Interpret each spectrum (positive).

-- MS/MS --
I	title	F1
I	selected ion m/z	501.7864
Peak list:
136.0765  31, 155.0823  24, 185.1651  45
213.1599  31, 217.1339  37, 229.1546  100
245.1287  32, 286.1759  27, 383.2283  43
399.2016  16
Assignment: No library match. Formula: undetermined. Retention 314 s.

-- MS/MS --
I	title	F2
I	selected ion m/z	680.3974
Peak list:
147.0777  9 = C5H11N2O3+, 169.1339  7 = C9H17N2O+, 197.1262  7 = C5H17N4O4+
227.1032  4 = C10H15N2O4+, 229.1552  5 = C11H21N2O3+, 241.1558  6 = C12H21N2O3+
244.1295  100 = C10H18N3O4+, 245.1311  11, 338.2061  15 = C12H28N5O6+
440.2525  4 = C20H34N5O6+
Assignment: C32H54N7O9+; most likely C32H53N7O9 as [M+H]+. No structure assigned. Retention 343 s.

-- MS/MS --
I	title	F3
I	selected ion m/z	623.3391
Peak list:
167.0826  9 = C8H11N2O2+, 212.1030  39, 229.1546  100
230.1584  12, 281.1486  28, 309.1442  23
475.9931  9, 477.9882  15, 540.0066  35
558.0186  12
Assignment: Best ion formula, uncertain: C29H47N6O9+. Retention 356 s.

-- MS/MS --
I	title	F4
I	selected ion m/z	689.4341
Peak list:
110.0731  9, 183.1498  8 = C10H19N2O+, 211.1447  11 = C11H19N2O2+
223.1557  36, 229.1550  100 = C11H21N2O3+, 230.1578  12
251.1503  48, 439.2909  22 = C17H39N6O7+, 461.2875  15
689.4350  22 = C34H57N8O7+ precursor
Assignment: Tentatively CC(C)CC(NC(=O)C1CCCN1C(=O)C(CC(C)C)NC(=O)C1CCCN1C(=O)C(CC(C)C)NC(=O)C(N)Cc1cnc[nH]1)C(=O)O or a related isomer (C34H56N8O7, [M+H]+). Retention 280 s.
Candidates for C34H56N8O7 [M+H]+, with the chance of each: 0.31 CC(C)CC(NC(=O)C1CCCN1C(=O)C(CC(C)C)NC(=O)C1CCCN1C(=O)C(CC(C)C)NC(=O)C(N)Cc1cnc[nH]1)C(=O)O | 0.04 CC(C)CC(N)C(=O)NC(Cc1cnc[nH]1)C(=O)NC(CC(C)C)C(=O)N1CCCC1C(=O)NC(CC(C)C)C(=O)N1CCCC1C(=O)O | 0.65 other

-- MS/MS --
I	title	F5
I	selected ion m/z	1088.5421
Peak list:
230.1142  18 = C9H16N3O4+, 261.1239  46 = C14H17N2O3+, 376.1861  83
453.2094  67, 454.2101  16, 489.2708  18
600.2771  100, 601.2807  28, 713.3596  46
714.3638  20
Assignment: Best ion formula, uncertain: C53H74N11O14+. Retention 342 s.

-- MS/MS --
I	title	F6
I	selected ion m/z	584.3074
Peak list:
120.0826  23, 181.0988  8 = C9H13N2O2+, 183.1489  10
209.0932  8 = C10H13N2O3+, 229.1549  100 = C11H21N2O3+, 230.1590  11
245.1255  6 = C9H17N4O4+, 263.1370  10 = C9H19N4O5+, 360.1898  7 = C14H26N5O6+
376.2205  6 = C15H30N5O6+
Assignment: C30H42N5O7+; most likely C30H41N5O7 as [M+H]+. No structure assigned. Likely class: Polypeptides. Retention 352 s.

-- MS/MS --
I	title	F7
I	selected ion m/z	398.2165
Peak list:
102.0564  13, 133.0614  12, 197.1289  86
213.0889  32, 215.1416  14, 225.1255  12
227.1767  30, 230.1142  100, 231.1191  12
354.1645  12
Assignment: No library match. Formula: undetermined. Small ions: 102.0564 C4H8NO2+. Retention 348 s.

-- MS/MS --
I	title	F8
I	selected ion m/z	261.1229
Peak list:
103.0567  9, 114.0563  20 = C5H8NO2+, 120.0823  100 = C8H10N+
121.0859  9, 169.0618  6 = C7H9N2O3+ (C7H8 lost), 170.0690  89 = C7H10N2O3+•
170.0965  15 = C12H12N+ (C2H5NO3 lost), 171.0716  9, 233.1294  13 = C13H17N2O2+ (CO lost)
261.1235  28 = C14H17N2O3+ precursor
Assignment: C14H17N2O3+; most likely C14H16N2O3 as [M+H]+. No structure assigned. Likely class: Carboxylic acids and derivatives. This scan alone may not settle the call. Retention 285 s.
Candidates for C14H16N2O3 [M+H]+, with the chance of each: 0.44 cyclo(Phe-4-Hyp), O=C1C(Cc2ccccc2)N=C(O)C2CC(O)CN12 | 0.10 cyclo(-L-Phe-D-6-Hyp), O=C1C(Cc2ccccc2)N=C(O)C2(O)CCCN12 | 0.06 3S-hydroxylcyclo(S-Pro-S-Phe), O=C1NC(Cc2ccccc2)C(=O)N2C(O)CCC12 | 0.03 O=C1NC(Cc2ccccc2)C(=O)N2CCC(O)C12 | 0.37 other

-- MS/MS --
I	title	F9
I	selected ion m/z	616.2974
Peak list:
120.0821  21 = C8H10N+, 121.0848  3, 183.1503  6 = C10H19N2O+
211.1448  2, 213.0878  3, 217.1330  2
229.1543  100, 230.1573  10, 245.1292  3
376.2217  4
Assignment: C30H42N5O9+; most likely C30H41N5O9 as [M+H]+. No structure assigned. Retention 354 s.
Candidates for C30H41N5O9 [M+H]+, with the chance of each: 0.07 CCC(C)C(NC(=O)C1CCCN1C(=O)C(Cc1ccccc1)NC(=O)C(CCC(=O)O)NC(=O)C1CCC(=O)N1)C(=O)O (in silico) | 0.04 CC(C)CC(NC(=O)C1CCCN1C(=O)C(Cc1ccccc1)NC(=O)C(CCC(=O)O)NC(=O)C1CCC(=O)N1)C(=O)O (in silico) | 0.89 other

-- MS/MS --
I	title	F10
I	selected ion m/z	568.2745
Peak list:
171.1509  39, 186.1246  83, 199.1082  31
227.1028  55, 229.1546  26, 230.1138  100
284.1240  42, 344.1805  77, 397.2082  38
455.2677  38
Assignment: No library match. Formula: undetermined. Small ions: 171.1509 C9H19N2O+. Retention 301 s.

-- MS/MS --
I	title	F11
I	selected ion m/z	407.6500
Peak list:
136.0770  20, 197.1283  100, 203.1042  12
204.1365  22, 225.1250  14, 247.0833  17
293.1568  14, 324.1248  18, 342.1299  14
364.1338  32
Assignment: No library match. Formula: undetermined. Small ions: 136.0770 C8H10NO+. Commonly read as 136.0770 (tyrosine immonium), though other structures fit. Retention 347 s.

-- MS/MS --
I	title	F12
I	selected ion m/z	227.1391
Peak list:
114.0572  23, 114.0930  25, 136.1135  26 = C9H14N+ (C2H5NO3 lost)
143.0824  6 = C6H11N2O2+ (C5H8O lost), 153.1397  9 = C9H17N2+ (C2H2O3 lost), 154.1229  6 = C9H16NO+ (C2H3NO2 lost)
170.0696  22 = C7H10N2O3+•, 182.1180  5 = C10H16NO2+ (CH3NO lost), 199.1442  30 = C10H19N2O2+ (CO lost)
227.1396  100 = C11H19N2O3+ precursor
Assignment: Tentatively cyclo(L-Leu-L-4-Hyp), CC(C)CC1NC(=O)C2CC(O)CN2C1=O or a related isomer (C11H18N2O3, [M+H]+). Likely class: Carboxylic acids and derivatives. Retention 269 s.
Candidates for C11H18N2O3 [M+H]+, with the chance of each: 0.14 cyclo(L-Leu-L-4-Hyp), CC(C)CC1NC(=O)C2CC(O)CN2C1=O | 0.06 CCC(C)C1NC(=O)C2CC(O)CN2C1=O | 0.80 other

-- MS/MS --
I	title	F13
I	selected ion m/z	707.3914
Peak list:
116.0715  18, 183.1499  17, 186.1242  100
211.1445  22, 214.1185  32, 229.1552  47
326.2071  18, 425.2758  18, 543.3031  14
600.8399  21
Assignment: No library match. Formula: undetermined. Small ions: 116.0715 C5H10NO2+. Retention 291 s.

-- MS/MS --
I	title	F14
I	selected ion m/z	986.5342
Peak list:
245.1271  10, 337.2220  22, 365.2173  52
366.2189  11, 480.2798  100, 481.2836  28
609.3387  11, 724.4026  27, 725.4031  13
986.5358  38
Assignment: Tentatively CCC(C)C(NC(=O)C1CCCN1C(=O)CNC(=O)C1CCCN1C(=O)C(Cc1ccccc1)NC(=O)C1CCCN1C(=O)C(Cc1ccc(O)cc1)NC(=O)C(N)C(C)C)C(=O)N1CCCC1C(=O)O or a related isomer (C51H71N9O11, [M+H]+). Retention 310 s.
Candidates for C51H71N9O11 [M+H]+, with the chance of each: 0.53 CCC(C)C(NC(=O)C1CCCN1C(=O)CNC(=O)C1CCCN1C(=O)C(Cc1ccccc1)NC(=O)C1CCCN1C(=O)C(Cc1ccc(O)cc1)NC(=O)C(N)C(C)C)C(=O)N1CCCC1C(=O)O | 0.03 CC(C)CC(NC(=O)C1CCCN1C(=O)CNC(=O)C1CCCN1C(=O)C(Cc1ccccc1)NC(=O)C1CCCN1C(=O)C(Cc1ccc(O)cc1)NC(=O)C(N)C(C)C)C(=O)N1CCCC1C(=O)O (in silico) | 0.44 other

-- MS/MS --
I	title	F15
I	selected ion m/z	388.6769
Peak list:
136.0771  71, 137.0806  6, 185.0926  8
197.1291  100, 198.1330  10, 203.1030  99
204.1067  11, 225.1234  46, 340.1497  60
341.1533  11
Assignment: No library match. Formula: undetermined. Small ions: 136.0771 C8H10NO+. Commonly read as 136.0771 (tyrosine immonium), though other structures fit. Retention 344 s.

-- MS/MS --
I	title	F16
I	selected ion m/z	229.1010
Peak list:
125.0727  28, 153.1031  9 = C8H13N2O+ (C2H4OS lost), 167.0730  13
168.0812  10, 181.0974  100 = C9H13N2O2+ (CH4S lost), 182.0988  27
183.1008  3
Assignment: Best ion formula, uncertain: C10H17N2O2S+. This spectrum alone may not be enough to confirm it. Retention 277 s.

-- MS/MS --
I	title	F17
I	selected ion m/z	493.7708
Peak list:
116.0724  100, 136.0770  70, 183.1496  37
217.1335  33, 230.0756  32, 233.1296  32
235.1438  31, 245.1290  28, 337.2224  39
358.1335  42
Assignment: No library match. Formula: undetermined. Small ions: 136.0770 C8H10NO+. Commonly read as 136.0770 (tyrosine immonium), though other structures fit. Retention 310 s.

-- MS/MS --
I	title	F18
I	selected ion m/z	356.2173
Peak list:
129.0670  14 = C5H9N2O2+, 154.1596  100 = C10H20N+, 155.1630  10
197.1297  44 = C10H17N2O2+, 197.1649  39 = C11H21N2O+, 211.1812  36 = C12H23N2O+
229.1554  9 = C11H21N2O3+, 243.1709  63 = C12H23N2O3+, 244.1743  10
319.1391  10
Assignment: Best ion formula, uncertain: C17H30N3O5+. Retention 336 s.

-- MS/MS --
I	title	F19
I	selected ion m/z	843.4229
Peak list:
169.1338  1 = C9H17N2O+, 215.1392  2 = C10H19N2O3+, 272.1614  1
437.2035  1, 438.2035  1, 603.3492  6
604.3504  2, 744.3527  6 = C36H50N5O12+ (C2H10N3Na lost), 745.3596  2
843.4233  100 = C38H60N8NaO12+ precursor
Assignment: C38H60N8NaO12+; most likely C38H60N8O12 as [M+Na]+. No structure assigned. This ion alone may not settle the call. Retention 330 s.

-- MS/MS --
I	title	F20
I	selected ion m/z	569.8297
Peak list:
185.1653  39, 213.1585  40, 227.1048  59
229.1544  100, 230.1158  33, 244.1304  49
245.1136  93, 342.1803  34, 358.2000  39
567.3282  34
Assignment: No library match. Formula: undetermined. Retention 313 s.

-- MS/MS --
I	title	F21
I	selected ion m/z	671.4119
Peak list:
120.0823  5 = C8H10N+, 217.1336  11, 245.1272  14
279.1700  9, 342.1805  5, 360.1908  8
376.2224  23, 377.2251  5, 473.2752  100 = C20H37N6O7+
474.2782  28
Assignment: Tentatively CC(C)CC(NC(=O)C(Cc1ccccc1)NC(=O)C1CCCN1C(=O)C1CCCN1C(=O)C(NC(=O)C(N)C(C)C)C(C)C)C(=O)O or a related isomer (C35H54N6O7, [M+H]+). Likely class: Polypeptides. Retention 307 s.
Candidates for C35H54N6O7 [M+H]+, with the chance of each: 0.58 CC(C)CC(NC(=O)C(Cc1ccccc1)NC(=O)C1CCCN1C(=O)C1CCCN1C(=O)C(NC(=O)C(N)C(C)C)C(C)C)C(=O)O | 0.05 CCC(C)C(NC(=O)C(Cc1ccccc1)NC(=O)C1CCCN1C(=O)C1CCCN1C(=O)C(NC(=O)C(N)C(C)C)C(C)C)C(=O)O (in silico) | 0.37 other

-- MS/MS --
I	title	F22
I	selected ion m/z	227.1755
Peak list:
98.0997  10, 113.0375  12, 114.0931  42
126.0925  6 = C7H12NO+, 154.1599  100 = C10H20N+ (C2H3NO2 lost), 155.1634  18
182.1543  39 = C11H20NO+ (CH3NO lost), 199.1815  25 = C11H23N2O+ (CO lost), 200.1836  6
227.1761  23 = C12H23N2O2+ precursor
Assignment: Best ion formula, uncertain: C12H23N2O2+. This spectrum alone may not be enough to confirm it. Retention 347 s.
Candidates for C12H22N2O2 [M+H]+, with the chance of each: 0.35 Cyclo(L-leucyl-leucyl), CC(C)CC1NC(=O)C(CC(C)C)NC1=O | 0.04 Cyclo-(Leu-Ile), CCC(C)C1N=C(O)C(CC(C)C)N=C1O | 0.03 cyclo(L-isoleucyl-isoleucyl), CCC(C)C1NC(=O)C(C(C)CC)NC1=O | 0.58 other

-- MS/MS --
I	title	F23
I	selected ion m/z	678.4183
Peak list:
147.0774  8 = C5H11N2O3+, 169.1346  11 = C9H17N2O+, 197.1286  8 = C10H17N2O2+
211.1807  32 = C12H23N2O+, 239.1750  52 = C11H21N5O+•, 244.1294  100 = C10H18N3O4+
245.1314  15, 336.2272  19, 435.2948  7
440.2503  10
Assignment: Best ion formula, uncertain: C33H56N7O8+. Retention 301 s.

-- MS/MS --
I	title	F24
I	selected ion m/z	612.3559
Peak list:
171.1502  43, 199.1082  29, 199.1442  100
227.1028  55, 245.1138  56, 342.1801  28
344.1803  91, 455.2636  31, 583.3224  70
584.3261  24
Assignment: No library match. Formula: undetermined. Retention 313 s.

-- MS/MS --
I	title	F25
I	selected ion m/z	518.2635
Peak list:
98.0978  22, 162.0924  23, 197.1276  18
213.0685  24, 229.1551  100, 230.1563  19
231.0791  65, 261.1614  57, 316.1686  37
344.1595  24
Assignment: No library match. Formula: undetermined. Small ions: 98.0978 C6H12N+. Retention 338 s.

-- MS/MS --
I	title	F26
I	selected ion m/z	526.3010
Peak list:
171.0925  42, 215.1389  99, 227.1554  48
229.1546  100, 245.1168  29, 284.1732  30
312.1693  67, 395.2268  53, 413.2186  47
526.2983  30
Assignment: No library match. Formula: undetermined. Small ions: 171.0925 C11H11N2+. Retention 339 s.

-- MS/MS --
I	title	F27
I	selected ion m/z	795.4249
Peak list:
203.1030  13 = C8H15N2O4+, 225.1234  9, 230.1138  100 = C9H16N3O4+
231.1167  10, 354.1660  38, 411.1859  11
439.2537  29, 467.2495  43, 468.2519  11
566.3187  14
Assignment: C36H59N8O12+; most likely C36H58N8O12 as [M+H]+. No structure assigned. Retention 347 s.
Candidates for C36H58N8O12 [M+H]+, with the chance of each: 0.08 CCC(C)C(NC(=O)C(CCC(=O)O)NC(=O)C(CC(C)C)NC(=O)C1CCC(=O)N1)C(=O)NC(C(=O)N1CCCC1C(=O)NC(CC(N)=O)C(=O)O)C(C)C (in silico) | 0.03 CCC(C)C(NC(=O)C1CCC(=O)N1)C(=O)NC(CCC(=O)O)C(=O)NC(C(=O)NC(C(=O)N1CCCC1C(=O)NC(CC(N)=O)C(=O)O)C(C)C)C(C)CC (in silico) | 0.89 other

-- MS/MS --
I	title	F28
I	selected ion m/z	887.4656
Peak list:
183.1494  13 = C10H19N2O+, 261.1230  13 = C10H13N8O+, 337.2234  36
365.2175  54, 366.2226  11, 480.2807  67
481.2852  16, 627.3502  13, 772.4052  16
887.4672  100 = C46H63N8O10+ precursor
Assignment: C46H63N8O10+; most likely C46H62N8O10 as [M+H]+. No structure assigned. Likely class: Carboxylic acids and derivatives. Retention 300 s.
Candidates for C46H62N8O10 [M+H]+, with the chance of each: 0.30 CCC(C)C(NC(=O)C1CCCN1C(=O)CNC(=O)C1CCCN1C(=O)C(Cc1ccccc1)NC(=O)C1CCCN1C(=O)C(N)Cc1ccc(O)cc1)C(=O)N1CCCC1C(=O)O | 0.03 CC(C)CC(NC(=O)C1CCCN1C(=O)CNC(=O)C1CCCN1C(=O)C(Cc1ccccc1)NC(=O)C1CCCN1C(=O)C(N)Cc1ccc(O)cc1)C(=O)N1CCCC1C(=O)O (in silico) | 0.67 other

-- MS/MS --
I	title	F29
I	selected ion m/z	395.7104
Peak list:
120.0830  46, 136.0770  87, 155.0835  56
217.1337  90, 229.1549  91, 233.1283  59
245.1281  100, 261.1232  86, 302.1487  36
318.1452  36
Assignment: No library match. Formula: undetermined. Small ions: 136.0770 C8H10NO+. Commonly read as 136.0770 (tyrosine immonium), though other structures fit. Retention 299 s.

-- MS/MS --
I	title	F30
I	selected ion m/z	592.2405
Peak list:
120.0819  14 = C8H10N+, 130.0663  24 = C9H8N+, 132.0803  13
187.0879  13 = C11H11N2O+, 188.0719  100 = C11H10NO2+, 205.0975  53 = C11H13N2O2+
270.1239  77 = C15H16N3O2+, 271.1265  12, 316.1276  55 = C11H18N5O6+
317.1315  15
Assignment: Best ion formula, uncertain: C30H34N5O8+. Retention 340 s.
Candidates, with the chance of each: 0.06 O=C(O)CCC(NC(=O)C(Cc1c[nH]c2ccccc12)NC(=O)C1CCC(=O)N1)C(=O)NC(Cc1ccccc1)C(=O)O as [M+H]+ (in silico) | 0.04 NC(CCC(=O)O)C(=O)NC(Cc1c[nH]c2ccccc12)C(=O)NC(CCC(=O)O)C(=O)NC(Cc1ccccc1)C(=O)O as [M+H-H2O]+ (in silico) | 0.90 other

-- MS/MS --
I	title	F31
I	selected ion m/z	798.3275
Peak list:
203.1032  8, 230.1129  4, 340.1522  5
411.1873  5, 459.1851  15, 460.1858  5
711.2953  6 = C32H44N6NaO11+ (C3H5NO2 lost), 780.3229  4 = C35H47N7NaO12+ (H2O lost), 784.2825  4
798.3295  100 = C35H49N7NaO13+ precursor
Assignment: Best ion formula, uncertain: C35H49N7NaO13+. Retention 345 s.

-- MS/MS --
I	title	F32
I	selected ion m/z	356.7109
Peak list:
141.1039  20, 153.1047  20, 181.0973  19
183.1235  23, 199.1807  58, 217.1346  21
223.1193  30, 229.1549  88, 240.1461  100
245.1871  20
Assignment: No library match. Formula: undetermined. Small ions: 141.1039 C7H13N2O+. Retention 281 s.

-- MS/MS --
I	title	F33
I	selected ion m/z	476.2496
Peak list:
127.0881  13 = C6H11N2O+, 129.1039  10 = C6H13N2O+, 155.0824  25 = C7H11N2O2+
171.0768  26 = C7H11N2O3+, 219.0800  18 = C14H9N3+•, 223.1080  11 = C11H15N2O3+
229.1547  100, 230.1580  15, 263.1385  11
320.1601  49 = C16H22N3O4+
Assignment: Best ion formula, uncertain: C23H34N5O6+. Retention 268 s.

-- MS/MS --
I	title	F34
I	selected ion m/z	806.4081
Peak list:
217.1337  17 = C13H17N2O+, 229.1552  25 = C11H21N2O3+, 245.1141  100 = C10H17N2O5+
246.1173  10, 247.1446  10 = C14H19N2O2+, 318.1805  8
392.1830  8, 489.2335  25 = C19H33N6O9+, 490.2371  8
560.2731  10
Assignment: Tentatively CC(NC(=O)C(NC(=O)C(N)Cc1ccccc1)C(C)C)C(=O)N1CCCC1C(=O)NC(Cc1ccccc1)C(=O)N1CCCC1C(=O)NC(CCC(=O)O)C(=O)O or a related isomer (C41H55N7O10, [M+H]+). Likely class: Carboxylic acids and derivatives. Retention 289 s.
Candidates for C41H55N7O10 [M+H]+, with the chance of each: 0.60 CC(NC(=O)C(NC(=O)C(N)Cc1ccccc1)C(C)C)C(=O)N1CCCC1C(=O)NC(Cc1ccccc1)C(=O)N1CCCC1C(=O)NC(CCC(=O)O)C(=O)O | 0.40 other

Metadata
Sample origin: Staphylococcus aureus
MS platform: maXis
Setting: anaerobic culture
Strain: JE2
Medium: BHI liquid medium
Method: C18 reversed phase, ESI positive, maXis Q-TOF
Material: culture supernatant XAD16 extract
Treatment: monoculture
Dataset: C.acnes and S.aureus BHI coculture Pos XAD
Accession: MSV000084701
